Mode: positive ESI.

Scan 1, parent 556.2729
+++ (30-100%): m/z 539.2711 [C27H41NO10+•], 467.1999, 395.1759
++ (5-30%): m/z 538.3063, 225.0634
+ (0-5%): m/z 297.0453, 445.2103, 266.1440, 265.1367, 467.8033, 521.2723, 526.2972, 539.9305
Annotation: Ion formula probably C27H42NO11+. Class: Carboxylic acids and derivatives. A better scan would help confirm this. Confidence 0.84. Retention time: 698 s.

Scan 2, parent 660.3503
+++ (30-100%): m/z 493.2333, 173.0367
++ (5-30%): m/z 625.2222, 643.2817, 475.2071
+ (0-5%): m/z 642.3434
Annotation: The ion is C39H50NO8+. A better scan would help confirm this. Some main peaks are unassigned, so the spectrum may be mixed. Retention time: 700 s.

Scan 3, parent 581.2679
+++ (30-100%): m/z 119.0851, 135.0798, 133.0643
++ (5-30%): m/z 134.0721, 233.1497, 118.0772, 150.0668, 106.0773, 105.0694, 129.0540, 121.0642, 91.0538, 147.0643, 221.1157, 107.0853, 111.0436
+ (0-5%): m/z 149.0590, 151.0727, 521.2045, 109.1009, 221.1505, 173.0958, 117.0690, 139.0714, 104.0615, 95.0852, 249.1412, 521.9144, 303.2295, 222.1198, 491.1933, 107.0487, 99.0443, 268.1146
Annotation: By mass alone: 135.0798 C9H11O+, 129.0540 C6H9O3+, 121.0642 C8H9O+, 119.0851 C9H11+, 111.0436 C6H7O2+, 107.0853 C8H11+, 105.0694 C8H9+, 91.0538 C7H7+. Ranked ion formulas (unconfirmed): C28H41N2O11+ 0.23. Retention time: 702 s.

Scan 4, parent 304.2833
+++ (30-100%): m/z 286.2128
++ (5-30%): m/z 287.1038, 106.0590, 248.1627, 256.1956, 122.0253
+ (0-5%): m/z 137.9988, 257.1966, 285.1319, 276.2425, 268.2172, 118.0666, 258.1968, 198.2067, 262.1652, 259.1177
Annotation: Ion formula probably C17H38NO3+. A better scan would help confirm this. Some main peaks are unassigned, so the spectrum may be mixed. Retention time: 705 s.

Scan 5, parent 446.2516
+++ (30-100%): m/z 429.2238 [C25H33O6+]
++ (5-30%): m/z 415.2049, 430.1043, 428.2276, 411.2288, 355.2214, 391.1023
+ (0-5%): m/z 334.1104, 335.2347 [C24H31O+], 295.0396, 390.0958, 333.0725, 353.1671, 402.2205, 400.2663, 427.2762, 386.2573
Annotation: Likely formula C25H32O6 ([M+NH4]+, ion C25H36NO6+). A better scan would help confirm this. Confidence 0.71. Retention time: 708 s.

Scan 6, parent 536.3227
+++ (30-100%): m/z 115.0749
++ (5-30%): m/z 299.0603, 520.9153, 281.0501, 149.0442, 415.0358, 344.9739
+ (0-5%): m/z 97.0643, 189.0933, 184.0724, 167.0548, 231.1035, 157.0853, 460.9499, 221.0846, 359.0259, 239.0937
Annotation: By mass alone: 149.0442 C5H9O5+, 115.0749 C6H11O2+. Retention time: 709 s.

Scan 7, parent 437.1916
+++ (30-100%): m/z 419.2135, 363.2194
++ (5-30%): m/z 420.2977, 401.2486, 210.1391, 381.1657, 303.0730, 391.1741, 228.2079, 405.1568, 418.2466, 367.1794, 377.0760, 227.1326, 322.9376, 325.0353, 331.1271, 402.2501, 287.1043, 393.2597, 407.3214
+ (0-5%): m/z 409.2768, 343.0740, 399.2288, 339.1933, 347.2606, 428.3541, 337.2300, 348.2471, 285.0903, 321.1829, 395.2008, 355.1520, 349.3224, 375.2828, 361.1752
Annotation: Ion formula probably C24H30NaO6+. Retention time: 711 s.

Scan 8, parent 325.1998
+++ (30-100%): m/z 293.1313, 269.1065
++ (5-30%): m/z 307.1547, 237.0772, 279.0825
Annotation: Ion formula probably C18H29O5+. A better scan would help confirm this. Some main peaks are unassigned, so the spectrum may be mixed. Retention time: 712 s.

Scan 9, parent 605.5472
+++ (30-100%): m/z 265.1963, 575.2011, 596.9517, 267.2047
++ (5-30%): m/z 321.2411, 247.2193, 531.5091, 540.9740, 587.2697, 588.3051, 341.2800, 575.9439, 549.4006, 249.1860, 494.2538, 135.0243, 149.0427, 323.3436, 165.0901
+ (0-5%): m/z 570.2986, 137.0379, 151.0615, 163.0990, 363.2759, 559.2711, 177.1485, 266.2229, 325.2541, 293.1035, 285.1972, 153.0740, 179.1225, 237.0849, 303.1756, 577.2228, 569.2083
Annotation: The ion is C39H73O4+. A better scan would help confirm this. Retention time: 714 s.

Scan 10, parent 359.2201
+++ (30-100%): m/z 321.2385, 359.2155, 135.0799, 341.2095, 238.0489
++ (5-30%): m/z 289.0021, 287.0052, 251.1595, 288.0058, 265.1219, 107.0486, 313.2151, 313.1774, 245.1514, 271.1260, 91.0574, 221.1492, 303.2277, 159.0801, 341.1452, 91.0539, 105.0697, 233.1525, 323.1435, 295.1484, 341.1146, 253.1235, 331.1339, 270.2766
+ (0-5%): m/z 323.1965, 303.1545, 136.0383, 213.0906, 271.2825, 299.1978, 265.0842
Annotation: Losses from the precursor: H2O to 341.2095. By mass alone: 135.0799 C9H11O+, 107.0486 C7H7O+, 105.0697 C8H9+, 91.0539 C7H7+. Retention time: 714 s.

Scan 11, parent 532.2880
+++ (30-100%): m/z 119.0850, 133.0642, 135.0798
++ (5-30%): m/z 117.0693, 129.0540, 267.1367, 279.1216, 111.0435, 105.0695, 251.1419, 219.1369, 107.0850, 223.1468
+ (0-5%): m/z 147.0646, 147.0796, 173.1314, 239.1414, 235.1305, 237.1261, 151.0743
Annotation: Ranked ion formulas (unconfirmed): C29H42NO8+ 0.88. If C29H42NO8+: fragments: 279.1216 C15H19O5+, 267.1367 C18H19O2+, 251.1419 C18H19O+, 223.1468 C17H19+, 219.1369 C14H19O2+, 147.0646 C6H11O4+, 135.0798 C9H11O+, 133.0642 C9H9O+, 129.0540 C6H9O3+, 119.0850 C9H11+, 117.0693 C9H9+, 111.0435 C6H7O2+, 107.0850 C8H11+, 105.0695 C8H9+. Retention time: 715 s.

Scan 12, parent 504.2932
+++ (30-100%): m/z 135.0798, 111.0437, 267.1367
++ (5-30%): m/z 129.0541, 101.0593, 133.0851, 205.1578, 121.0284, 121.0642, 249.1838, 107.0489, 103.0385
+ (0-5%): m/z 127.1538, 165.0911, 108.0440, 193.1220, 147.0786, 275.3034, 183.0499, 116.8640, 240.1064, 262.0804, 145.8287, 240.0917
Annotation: Ranked ion formulas (unconfirmed): C28H42NO7+ 0.79. If C28H42NO7+: main product ions: 267.1367 C18H19O2+, 249.1838 C16H25O2+, 205.1578 C14H21O+, 193.1220 C12H17O2+, 165.0911 C10H13O2+, 135.0798 C9H11O+, 129.0541 C6H9O3+, 121.0642 C8H9O+, 121.0284 C7H5O2+, 111.0437 C6H7O2+, 107.0489 C7H7O+, 103.0385 C4H7O3+, 101.0593 C5H9O2+. Retention time: 723 s.

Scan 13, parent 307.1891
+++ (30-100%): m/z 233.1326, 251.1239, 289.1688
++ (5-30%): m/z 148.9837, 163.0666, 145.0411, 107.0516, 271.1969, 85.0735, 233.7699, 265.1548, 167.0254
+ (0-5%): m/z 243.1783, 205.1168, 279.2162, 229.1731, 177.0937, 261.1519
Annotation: The ion is C18H27O4+. A better scan would help confirm this. Some main peaks are unassigned, so the spectrum may be mixed. Retention time: 724 s.

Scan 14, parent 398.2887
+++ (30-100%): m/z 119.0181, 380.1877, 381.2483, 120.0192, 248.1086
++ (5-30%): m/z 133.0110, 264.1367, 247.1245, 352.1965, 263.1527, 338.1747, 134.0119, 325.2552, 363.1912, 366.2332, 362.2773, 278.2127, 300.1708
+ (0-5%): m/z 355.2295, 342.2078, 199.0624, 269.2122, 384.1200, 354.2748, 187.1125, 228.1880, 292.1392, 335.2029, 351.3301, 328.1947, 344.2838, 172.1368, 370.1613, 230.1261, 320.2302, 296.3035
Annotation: Ion formula probably C22H40NO5+. A better scan would help confirm this. Some main peaks are unassigned, so the spectrum may be mixed. Retention time: 727 s.

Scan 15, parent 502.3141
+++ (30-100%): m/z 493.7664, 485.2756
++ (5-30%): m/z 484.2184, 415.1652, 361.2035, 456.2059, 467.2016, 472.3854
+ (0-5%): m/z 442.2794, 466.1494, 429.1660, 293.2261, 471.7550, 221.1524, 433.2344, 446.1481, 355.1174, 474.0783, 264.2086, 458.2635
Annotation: Ion formula probably C29H44NO6+. A better scan would help confirm this. Some main peaks are unassigned, so the spectrum may be mixed. Retention time: 728 s.

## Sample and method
Species: Homo sapiens
MS platform: LTQ Orbitrap Velos
Preparation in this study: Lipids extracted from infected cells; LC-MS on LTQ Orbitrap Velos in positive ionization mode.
Run details: material: cells; dose: MOI 5; method: lipidomics, positive ionization, LTQ Orbitrap Velos; strain: 2B4; treatment: icSARS-CoV delta ORF6 mutant infection; time: 72 h post-infection
Dataset: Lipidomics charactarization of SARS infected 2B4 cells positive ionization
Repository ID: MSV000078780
